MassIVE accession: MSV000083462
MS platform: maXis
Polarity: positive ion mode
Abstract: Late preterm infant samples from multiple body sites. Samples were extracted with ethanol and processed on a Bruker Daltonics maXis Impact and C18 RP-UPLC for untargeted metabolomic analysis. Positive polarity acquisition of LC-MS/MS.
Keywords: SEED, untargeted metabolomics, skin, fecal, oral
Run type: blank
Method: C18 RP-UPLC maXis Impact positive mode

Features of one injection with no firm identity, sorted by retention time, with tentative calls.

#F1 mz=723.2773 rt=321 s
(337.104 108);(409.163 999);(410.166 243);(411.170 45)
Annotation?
Formula candidates: C42H43O11+ (score 0.14, explains 100%). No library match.

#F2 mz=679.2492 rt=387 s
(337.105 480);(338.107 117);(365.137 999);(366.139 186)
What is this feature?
Likely formula C19H20O5 ([2M+Na]+, ion C38H40NaO10+). Another ion of the same compound would help confirm this.

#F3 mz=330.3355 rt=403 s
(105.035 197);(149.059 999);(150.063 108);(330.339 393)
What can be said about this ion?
Ion formula C20H44NO2+; adduct and structure open.

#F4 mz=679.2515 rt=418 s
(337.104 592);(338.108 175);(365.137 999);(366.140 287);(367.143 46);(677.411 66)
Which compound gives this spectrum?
Formula candidates: C40H39O10+ (score 0.14, explains 88%). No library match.

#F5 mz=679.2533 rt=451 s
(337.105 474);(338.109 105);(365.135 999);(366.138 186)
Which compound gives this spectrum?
Formula candidates: C33H43O15+ (score 0.09, explains 100%). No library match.

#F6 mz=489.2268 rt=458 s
(105.070 999) "C8H9+";(106.075 61);(111.045 45) "C6H7O2+";(119.050 170) "C8H7O+";(121.063 89);(249.110 159) "C14H17O4+";(487.360 565)
Best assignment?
Tentative composition C30H33O6+. Another ion of the same compound would help confirm this.

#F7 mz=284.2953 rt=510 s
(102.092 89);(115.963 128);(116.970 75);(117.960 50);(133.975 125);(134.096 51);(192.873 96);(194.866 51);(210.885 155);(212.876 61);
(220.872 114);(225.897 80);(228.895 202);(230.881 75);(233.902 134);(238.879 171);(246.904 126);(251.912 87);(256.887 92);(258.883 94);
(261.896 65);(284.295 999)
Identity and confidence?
Tentative composition C18H38NO+. Much of the strong signal is not assigned to this ion.

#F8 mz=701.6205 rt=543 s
(131.086 67) "C10H11+";(355.300 111);(367.298 50);(384.326 999) "C26H42NO+";(385.330 301);(386.332 52);(401.353 500) "C26H45N2O+";(402.356 189);(665.596 384) "C44H77N2O2+";(666.600 156);
(667.610 48);(699.477 224);(699.980 158)
Best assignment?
Tentative composition C44H81N2O4+.
Possible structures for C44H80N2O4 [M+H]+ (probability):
0.28 CCCCCCC(O)CCCCCCCCCCC(=O)NCc1cccc(CNC(=O)CCCCCCCCCCC(O)CCCCCC)c1
0.17 CCCCCCC(O)CCCCCCCCCCC(=O)NCc1ccc(CNC(=O)CCCCCCCCCCC(O)CCCCCC)cc1
0.03 CCCCCCCC(O)CCCCCCCCCC(=O)NCc1cccc(CNC(=O)CCCCCCCCCC(O)CCCCCCC)c1
0.52 not listed
